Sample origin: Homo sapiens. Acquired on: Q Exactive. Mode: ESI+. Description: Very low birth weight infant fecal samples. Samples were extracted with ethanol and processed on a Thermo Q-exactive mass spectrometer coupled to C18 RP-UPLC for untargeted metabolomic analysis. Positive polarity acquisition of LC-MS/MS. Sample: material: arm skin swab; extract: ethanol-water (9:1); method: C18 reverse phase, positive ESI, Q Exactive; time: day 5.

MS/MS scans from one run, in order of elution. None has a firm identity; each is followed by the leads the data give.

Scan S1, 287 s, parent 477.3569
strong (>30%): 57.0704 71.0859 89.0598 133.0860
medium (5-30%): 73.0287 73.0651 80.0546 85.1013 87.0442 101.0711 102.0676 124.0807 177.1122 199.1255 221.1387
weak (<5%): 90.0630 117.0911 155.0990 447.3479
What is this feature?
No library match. No formula scored well. Fragments with one fitting formula: 101.0711 C4H9N2O+, 89.0598 C4H9O2+, 87.0442 C4H7O2+, 85.1013 C6H13+, 73.0287 C3H5O2+, 71.0859 C5H11+, 57.0704 C4H9+. Possible markers: 89.0598 (polyethylene glycol unit).

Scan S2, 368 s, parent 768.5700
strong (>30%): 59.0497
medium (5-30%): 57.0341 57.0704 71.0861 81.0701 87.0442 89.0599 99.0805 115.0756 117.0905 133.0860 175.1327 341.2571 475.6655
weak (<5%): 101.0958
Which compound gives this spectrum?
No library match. No formula scored well. Fragments with one fitting formula: 89.0599 C4H9O2+, 87.0442 C4H7O2+, 81.0701 C6H9+, 71.0861 C5H11+, 59.0497 C3H7O+, 57.0704 C4H9+, 57.0341 C3H5O+.

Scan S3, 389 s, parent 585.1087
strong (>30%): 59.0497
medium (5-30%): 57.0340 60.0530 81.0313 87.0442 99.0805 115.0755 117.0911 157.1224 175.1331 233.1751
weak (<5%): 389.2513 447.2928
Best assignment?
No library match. Ranked ion formulas (unconfirmed): C24H25O17+, score 0.76. The first would be C24H24O17 as [M+H]+. If C24H25O17+: peaks explained: 157.1224 C9H17O2+, 117.0911 C6H13O2+, 115.0755 C6H11O2+, 99.0805 C6H11O+, 87.0442 C4H7O2+, 59.0497 C3H7O+, 57.0340 C3H5O+.

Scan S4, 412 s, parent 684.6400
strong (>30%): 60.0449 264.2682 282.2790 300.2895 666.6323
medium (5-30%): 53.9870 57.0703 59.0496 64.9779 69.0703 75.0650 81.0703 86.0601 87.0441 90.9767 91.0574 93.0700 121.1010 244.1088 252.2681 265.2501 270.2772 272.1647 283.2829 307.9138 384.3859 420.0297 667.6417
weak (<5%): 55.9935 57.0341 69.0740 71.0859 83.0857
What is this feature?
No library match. Ranked ion formulas (unconfirmed): C44H82N3O2+, score 0.38; C42H87NO3P+, score 0.18. Precursor loses H2O to 666.6323. Fragments with one fitting formula: 121.1010 C9H13+, 93.0700 C7H9+, 87.0441 C4H7O2+, 86.0601 C4H8NO+, 81.0703 C6H9+, 69.0703 C5H9+, 60.0449 C2H6NO+, 59.0496 C3H7O+, 57.0703 C4H9+.

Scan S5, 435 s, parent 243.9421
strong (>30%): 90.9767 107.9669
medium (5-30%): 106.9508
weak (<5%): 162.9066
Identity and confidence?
Reads as inorganic or metal-containing ion.

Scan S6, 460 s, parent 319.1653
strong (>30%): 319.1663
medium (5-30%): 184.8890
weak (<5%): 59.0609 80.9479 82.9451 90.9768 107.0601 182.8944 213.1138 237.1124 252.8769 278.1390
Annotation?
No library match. No formula scored well. Fragments with one fitting formula: 107.0601 C6H7N2+, 59.0609 C2H7N2+.

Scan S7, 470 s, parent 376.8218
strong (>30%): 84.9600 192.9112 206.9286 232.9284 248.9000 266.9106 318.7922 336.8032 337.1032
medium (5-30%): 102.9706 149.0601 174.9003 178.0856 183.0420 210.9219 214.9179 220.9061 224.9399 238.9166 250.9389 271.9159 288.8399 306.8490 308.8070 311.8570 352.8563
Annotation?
Reads as inorganic or metal-containing ion.
